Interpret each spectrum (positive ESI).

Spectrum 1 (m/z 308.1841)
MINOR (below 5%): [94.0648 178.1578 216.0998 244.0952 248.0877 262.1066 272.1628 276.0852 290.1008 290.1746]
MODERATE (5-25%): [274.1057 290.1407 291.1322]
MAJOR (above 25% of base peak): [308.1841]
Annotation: Tentative composition C17H26NO4+. A better scan would help confirm this. It comes off at 3.2 min.

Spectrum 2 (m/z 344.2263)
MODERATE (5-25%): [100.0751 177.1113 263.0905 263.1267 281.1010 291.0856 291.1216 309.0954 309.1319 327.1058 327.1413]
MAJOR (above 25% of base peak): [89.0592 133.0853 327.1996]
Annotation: [M+NH4]+ of C14H30O8; probably heptaethylene glycol, OCCOCCOCCOCCOCCOCCOCCO or a near isomer. It comes off at 3.2 min.
Assigned peaks: 89.0592 C4H9O2+; 133.0853 C6H13O3+; 177.1113 C8H17O4+; 327.1996 C14H31O8+ loss of NH3
Structure candidates for C14H30O8 [M+NH4]+, most likely first: heptaethylene glycol, OCCOCCOCCOCCOCCOCCOCCO, p=0.14; not listed, p=0.86

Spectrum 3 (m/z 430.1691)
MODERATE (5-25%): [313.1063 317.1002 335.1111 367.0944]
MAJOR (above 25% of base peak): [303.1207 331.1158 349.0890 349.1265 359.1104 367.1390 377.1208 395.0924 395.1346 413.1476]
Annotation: Ion C19H28NO10+, likely [M+NH4]+ of C19H24O10; structure open. It comes off at 3.2 min.
Assigned peaks: 303.1207 C17H19O5+; 317.1002 C17H17O6+; 331.1158 C18H19O6+ loss of CH9NO4; 335.1111 C17H19O7+ loss of C2H9NO3; 349.0890 C17H17O8+ loss of C2H11NO2; 349.1265 C18H21O7+ loss of CH7NO3; 359.1104 C19H19O7+ loss of H9NO3; 377.1208 C19H21O8+ loss of 2 H2O + NH3

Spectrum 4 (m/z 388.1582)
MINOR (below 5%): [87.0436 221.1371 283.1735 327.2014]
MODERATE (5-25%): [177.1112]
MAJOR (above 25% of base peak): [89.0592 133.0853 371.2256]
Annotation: Ion C17H26NO9+, likely [M+NH4]+ of C17H22O9; structure open. It comes off at 3.4 min.
Assigned peaks: 89.0592 C4H9O2+; 133.0853 C6H13O3+; 177.1112 C8H17O4+

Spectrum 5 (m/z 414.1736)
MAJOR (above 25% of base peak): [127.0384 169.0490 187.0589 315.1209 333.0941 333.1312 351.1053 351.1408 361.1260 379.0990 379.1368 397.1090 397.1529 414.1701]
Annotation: Precursor loses H2O + NH3 to 379.1368. Fragments with one fitting formula: 169.0490 C8H9O4+, 127.0384 C6H7O3+. It comes off at 3.4 min.

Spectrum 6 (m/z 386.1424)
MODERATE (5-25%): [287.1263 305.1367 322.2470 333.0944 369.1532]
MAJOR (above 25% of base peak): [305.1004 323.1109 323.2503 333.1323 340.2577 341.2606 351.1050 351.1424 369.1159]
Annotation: Ion C17H24NO9+, likely [M+NH4]+ of C17H20O9; structure open. Much of the strong signal is not assigned to this ion. It comes off at 3.4 min.

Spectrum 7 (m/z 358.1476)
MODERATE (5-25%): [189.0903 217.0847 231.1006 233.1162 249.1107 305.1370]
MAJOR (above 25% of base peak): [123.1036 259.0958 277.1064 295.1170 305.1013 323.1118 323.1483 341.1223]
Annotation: The ion is C16H24NO8+. It comes off at 3.4 min.

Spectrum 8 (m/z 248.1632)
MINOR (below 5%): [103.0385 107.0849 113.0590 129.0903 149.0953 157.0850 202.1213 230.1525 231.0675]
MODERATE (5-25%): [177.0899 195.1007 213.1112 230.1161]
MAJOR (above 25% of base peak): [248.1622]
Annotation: Tentative composition C15H22NO2+. It comes off at 3.6 min.

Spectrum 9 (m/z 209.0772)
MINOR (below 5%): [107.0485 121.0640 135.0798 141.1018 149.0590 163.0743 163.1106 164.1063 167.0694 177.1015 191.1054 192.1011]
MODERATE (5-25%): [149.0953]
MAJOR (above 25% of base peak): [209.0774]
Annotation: Tentative composition C9H14NaO4+. It comes off at 3.6 min.

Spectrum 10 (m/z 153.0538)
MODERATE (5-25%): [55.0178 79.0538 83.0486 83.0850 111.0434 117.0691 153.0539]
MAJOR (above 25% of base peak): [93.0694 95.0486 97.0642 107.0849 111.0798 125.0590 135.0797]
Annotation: The ion is C8H9O3+. It comes off at 3.6 min.
Assigned peaks: 55.0178 C3H3O+ loss of C5H6O2; 79.0538 C6H7+ loss of C2H2O3; 83.0486 C5H7O+ loss of C3H2O2; 95.0486 C6H7O+ loss of C2H2O2; 97.0642 C6H9O+ loss of C2O2; 111.0434 C6H7O2+ loss of C2H2O; 125.0590 C7H9O2+ loss of CO; 153.0539 C8H9O3+ (precursor)

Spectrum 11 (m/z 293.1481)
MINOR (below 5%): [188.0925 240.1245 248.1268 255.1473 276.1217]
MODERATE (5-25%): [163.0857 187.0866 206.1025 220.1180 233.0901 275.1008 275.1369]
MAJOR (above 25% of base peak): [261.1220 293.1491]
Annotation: Ion C15H21N2O4+, likely [M+H]+ of C15H20N2O4; structure open. It comes off at 3.6 min.
Assigned peaks: 163.0857 C9H11N2O+; 233.0901 C12H13N2O3+ loss of C3H8O; 248.1268 C14H18NO3+ loss of CH3NO; 261.1220 C14H17N2O3+ loss of CH4O; 275.1369 C15H19N2O3+ loss of H2O; 276.1217 C15H18NO4+ loss of NH3; 293.1491 C15H21N2O4+ (precursor)

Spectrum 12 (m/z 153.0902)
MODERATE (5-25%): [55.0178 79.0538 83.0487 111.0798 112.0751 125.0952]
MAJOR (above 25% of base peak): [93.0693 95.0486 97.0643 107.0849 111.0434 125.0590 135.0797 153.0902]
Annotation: The ion is C9H13O2+. A better scan would help confirm this. It comes off at 3.6 min.
Assigned peaks: 55.0178 C3H3O+ loss of C6H10O; 79.0538 C6H7+ loss of C3H6O2; 83.0487 C5H7O+ loss of C4H6O; 93.0693 C7H9+ loss of C2H4O2; 95.0486 C6H7O+ loss of C3H6O; 97.0643 C6H9O+ loss of C3H4O; 107.0849 C8H11+ loss of CH2O2; 111.0434 C6H7O2+ loss of C3H6; 111.0798 C7H11O+ loss of C2H2O; 125.0590 C7H9O2+ loss of C2H4; 125.0952 C8H13O+ loss of CO; 135.0797 C9H11O+ loss of H2O; 153.0902 C9H13O2+ (precursor)

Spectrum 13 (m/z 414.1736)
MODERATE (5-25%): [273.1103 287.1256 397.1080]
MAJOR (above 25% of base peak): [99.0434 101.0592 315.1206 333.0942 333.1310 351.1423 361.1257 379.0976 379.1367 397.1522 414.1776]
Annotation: Formula candidates: C19H28NO9+, score 0.60. The first would be C19H24O9 as [M+NH4]+. If C19H28NO9+: peaks explained: 379.1367 C19H23O8+, 361.1257 C19H21O7+, 351.1423 C18H23O7+, 333.1310 C18H21O6+, 333.0942 C17H17O7+, 315.1206 C18H19O5+, 287.1256 C17H19O4+, 273.1103 C16H17O4+, 101.0592 C5H9O2+, 99.0434 C5H7O2+. Precursor loses H2O + NH3 to 379.1367. It comes off at 3.7 min.

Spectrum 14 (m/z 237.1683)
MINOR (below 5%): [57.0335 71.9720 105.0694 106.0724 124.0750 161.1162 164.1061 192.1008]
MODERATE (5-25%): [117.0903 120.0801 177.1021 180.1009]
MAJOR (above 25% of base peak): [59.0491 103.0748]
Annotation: Formula candidates: C11H25O5+, score 0.64. The first would be C11H24O5 as [M+H]+. If C11H25O5+: fragment formulas: 117.0903 C6H13O2+, 103.0748 C5H11O2+, 59.0491 C3H7O+. It comes off at 3.8 min.

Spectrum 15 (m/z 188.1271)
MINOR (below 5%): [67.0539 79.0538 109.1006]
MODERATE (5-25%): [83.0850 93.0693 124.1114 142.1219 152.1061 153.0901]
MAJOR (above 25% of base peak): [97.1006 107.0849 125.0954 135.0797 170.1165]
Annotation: [M+H]+ of C9H17NO3; best candidate, uncertain: 9-amino-9-oxononanoic acid, NC(=O)CCCCCCCC(=O)O. It comes off at 3.8 min.
Assigned peaks: 67.0539 C5H7+; 79.0538 C6H7+; 83.0850 C6H11+; 93.0693 C7H9+ loss of C2H9NO3; 97.1006 C7H13+ loss of C2H5NO3; 107.0849 C8H11+ loss of CH7NO3; 124.1114 C8H14N+ loss of CH2O2 + H2O; 125.0954 C8H13O+ loss of CH5NO2; 135.0797 C9H11O+ loss of 2 H2O + NH3; 142.1219 C8H16NO+ loss of CH2O2; 152.1061 C9H14NO+ loss of 2 H2O; 153.0901 C9H13O2+ loss of H2O + NH3; 170.1165 C9H16NO2+ loss of H2O
Structure candidates for C9H17NO3 [M+H]+, most likely first: 9-amino-9-oxononanoic acid, NC(=O)CCCCCCCC(=O)O, p=0.53; 8-amino-7-oxononanoic acid, CC(N)C(=O)CCCCCC(=O)O, p=0.07; 8-amino-2-methyl-8-oxooctanoic acid, CC(CCCCCC(N)=O)C(=O)O, p=0.05; not listed, p=0.35

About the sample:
Source given for the study: environmental samples
Extract: PPL solid-phase extraction
Material: algae extract 45% in marine DOM
Method: laboratory 30
Dataset: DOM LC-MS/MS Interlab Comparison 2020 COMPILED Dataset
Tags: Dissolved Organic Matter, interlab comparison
